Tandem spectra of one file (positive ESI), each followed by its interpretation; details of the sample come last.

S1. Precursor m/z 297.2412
> 57.0704:309 C4H9+
> 67.0546:624 C5H7+
> 69.0702:224 C5H9+
> 81.0700:1000 C6H9+
> 95.0855:887 C7H11+
> 109.1012:509 C8H13+ loss of C10H20O3
> 121.1012:296 C9H13+ loss of C9H20O3
> 123.1167:300 C9H15+ loss of C9H18O3
> 135.1167:237 C10H15+ loss of C8H18O3
> 279.2318:587 C18H31O2+ loss of H2O
-> Ion formula C18H33O3+; adduct and structure open. A better scan would help confirm this. Confidence 0.98. Retention 202 s.

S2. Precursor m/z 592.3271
> 83.0857:161 C6H11+
> 97.1012:245 C7H13+
> 125.0961:379 C8H13O+
> 189.1122:323 C9H17O4+
> 213.1123:214 C11H17O4+
> 227.1280:1000 C12H19O4+
> 228.1313:134
> 245.1383:218 C12H21O5+
> 387.2012:204 C19H31O8+
> 399.2379:160 C21H35O7+ loss of C7H15NO5
-> Tentative composition C28H50NO12+. Retention 206 s.

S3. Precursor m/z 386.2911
> 60.0812:193 C3H10N+
> 67.0546:131 C5H7+
> 81.0701:207 C6H9+
> 83.0857:242 C6H11+
> 85.0285:174 C4H5O2+
> 95.0856:622 C7H11+
> 109.1012:574 C8H13+
> 165.1639:195 C12H21+
> 183.1744:226 C12H23O+
> 386.2903:1000 C21H40NO5+ (precursor)
-> C21H40NO5+; most likely C21H39NO5 as [M+H]+. No structure assigned. Confidence 0.83. Retention 202 s.

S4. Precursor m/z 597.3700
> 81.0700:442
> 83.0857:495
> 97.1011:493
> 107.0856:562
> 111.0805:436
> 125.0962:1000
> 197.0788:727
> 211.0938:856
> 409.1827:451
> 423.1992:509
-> Small ions: 107.0856 C8H11+, 97.1011 C7H13+, 83.0857 C6H11+, 81.0700 C6H9+. Formula: undetermined. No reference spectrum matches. Retention 204 s.

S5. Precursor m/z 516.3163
> 81.0699:333 C6H9+
> 95.0492:372 C6H7O+
> 95.0856:398 C7H11+
> 99.0441:406 C5H7O2+
> 107.0856:391 C8H11+
> 109.1011:339 C8H13+
> 121.1013:314 C9H13+
> 125.0963:682 C8H13O+
> 149.0966:326 C10H13O+
> 227.1278:1000 C12H19O4+
-> Tentative composition C26H46NO9+. Confidence 0.51. Retention 203 s.
Possible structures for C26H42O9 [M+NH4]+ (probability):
  Pseudomonic acid D, CC(=CC(=O)OCCCCC=CCCC(=O)O)CC1OCC(CC2OC2C(C)C(C)O)C(O)C1O: 43%
  something else: 57%

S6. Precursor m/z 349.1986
> 81.0701:133 C6H9+
> 95.0855:111 C7H11+
> 105.0335:134 C7H5O+
> 109.1012:113 C8H13+
> 149.0598:975 C9H9O2+
> 150.0630:164
> 165.0547:1000 C9H9O3+ loss of C11H20O2
> 166.0581:133
> 279.2316:217
> 349.1986:901 C20H29O5+ (precursor)
-> Tentative composition C20H29O5+. A better scan would help confirm this. Confidence 0.71. Retention 204 s.

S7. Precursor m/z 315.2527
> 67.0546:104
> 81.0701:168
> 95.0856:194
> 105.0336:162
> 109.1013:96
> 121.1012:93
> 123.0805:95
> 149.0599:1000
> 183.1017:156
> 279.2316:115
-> C18H35O4+; most likely C18H34O4 as [M+H]+. No structure assigned. Retention 205 s.

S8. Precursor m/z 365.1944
> 69.0702:186 C5H9+
> 81.0702:234 C6H9+
> 93.0699:172 C7H9+
> 95.0857:201 C7H11+
> 97.1013:162 C7H13+
> 105.0336:156 C7H5O+
> 123.0418:223 C5H8NaO2+
> 149.0599:732 C9H9O2+
> 151.0965:230 C6H15O4+
> 365.1929:1000 C18H30NaO6+ (precursor)
-> Tentative composition C18H30NaO6+. This ion alone may not settle the call. Confidence 0.87. Retention 204 s.

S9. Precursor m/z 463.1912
> 95.0855:82 C7H11+
> 97.1013:105 C7H13+
> 125.0962:189 C8H13O+
> 133.0648:84 C9H9O+
> 143.1071:103 C8H15O2+
> 227.1283:127 C12H19O4+
> 245.1379:153 C12H21O5+
> 259.1541:87 C13H23O5+
> 347.1099:106 C16H20NaO7+ loss of C6H12O2
> 463.1916:1000 C22H32NaO9+ (precursor)
-> Tentative composition C22H32NaO9+. A better scan would help confirm this. Confidence 0.82. Retention 205 s.

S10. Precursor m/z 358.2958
> 81.0701:399 C6H9+
> 93.0699:367 C7H9+
> 95.0855:502 C7H11+
> 97.0648:427 C6H9O+
> 109.1012:406 C8H13+
> 125.0962:375 C8H13O+
> 149.0598:384 C9H9O2+
> 209.1174:949
> 277.2159:453 C18H29O2+ loss of C2H11NO2
> 295.1898:1000
-> Tentative composition C20H40NO4+. A better scan would help confirm this. Confidence 0.75. Retention 203 s.

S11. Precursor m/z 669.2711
> 81.0700:310 C6H9+
> 93.0700:442 C7H9+
> 95.0491:551 C6H7O+
> 99.0440:309 C5H7O2+
> 125.0960:303 C8H13O+
> 147.0805:361 C10H11O+
> 149.0964:305 C10H13O+
> 169.1011:1000 C13H13+
> 227.1443:561 C16H19O+
> 669.2689:604 C30H46NaO15+ (precursor)
-> C30H46NaO15+; most likely C30H46O15 as [M+Na]+. No structure assigned. This ion alone may not settle the call. Confidence 0.78. Retention 203 s.

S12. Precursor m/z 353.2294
> 81.0700:60 C6H9+
> 93.0700:57 C7H9+
> 95.0856:61 C7H11+
> 99.0805:77 C6H11O+
> 107.0858:43 C8H11+
> 109.1014:42 C8H13+
> 127.0754:65 C7H11O2+
> 149.0598:209 C9H9O2+
> 335.2195:45 C18H32NaO4+ loss of H2O
> 353.2302:1000 C18H34NaO5+ (precursor)
-> Tentative composition C18H34NaO5+. Confidence 0.79. Retention 206 s.

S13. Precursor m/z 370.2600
> 67.0546:503 C5H7+
> 81.0701:650 C6H9+
> 93.0700:376 C7H9+
> 95.0855:688 C7H11+
> 109.1012:552 C8H13+
> 121.1013:423 C9H13+
> 191.1066:592 C12H15O2+ loss of C8H21NO3
> 233.0785:1000
> 289.1792:598 C18H25O3+ loss of C2H11NO2
> 307.1900:387 C18H27O4+ loss of C2H9NO
-> C20H36NO5+; most likely C20H32O5 as [M+NH4]+. No structure assigned. A better scan would help confirm this. Confidence 0.73. Retention 204 s.

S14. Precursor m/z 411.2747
> 60.0813:104
> 81.0702:91 C6H9+
> 85.0286:999 C4H5O2+
> 95.0856:103 C7H11+
> 99.0441:104 C5H7O2+
> 107.0854:88 C8H11+
> 145.0496:131 C6H9O4+
> 371.2104:129
> 389.2212:96
> 411.2713:1000 C23H39O6+ (precursor)
-> Tentative composition C23H39O6+. Confidence 0.58. Retention 202 s.
Possible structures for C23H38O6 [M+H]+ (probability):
  C=C(CO)C(=O)OCC(COC(=O)C(=C)COC)C1CCC(CCCCC)CC1: 7%
  C=C(CO)C(=O)OCC(COC(=O)C(=C)CO)C1CCC(CCCC(C)C)CC1: 6%
  CCC1CC(C)C(=O)C=CC2(C)OC2C(C)C(CC)OC(=O)CC(O)C(C)C1O: 4%
  something else: 83%

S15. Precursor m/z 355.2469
> 81.0701:79 C6H9+
> 93.0700:81 C7H9+
> 95.0857:99 C7H11+
> 99.0806:72 C6H11O+
> 107.0857:70 C8H11+
> 109.1011:67 C8H13+
> 149.0597:99 C9H9O2+
> 168.1016:55
> 293.2104:61 C18H29O3+ loss of C2H6O2
> 355.2455:1000 C20H35O5+ (precursor)
-> Tentative composition C20H35O5+. A better scan would help confirm this. Confidence 0.70. Retention 205 s.

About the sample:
Species: Homo sapiens
Instrument: Q Exactive
This injection: extract: ethanol-water (9:1); time: day 8; method: C18 reverse phase, positive ESI, Q Exactive; material: feces
Keywords: SEED, untargeted metabolomics, fecal
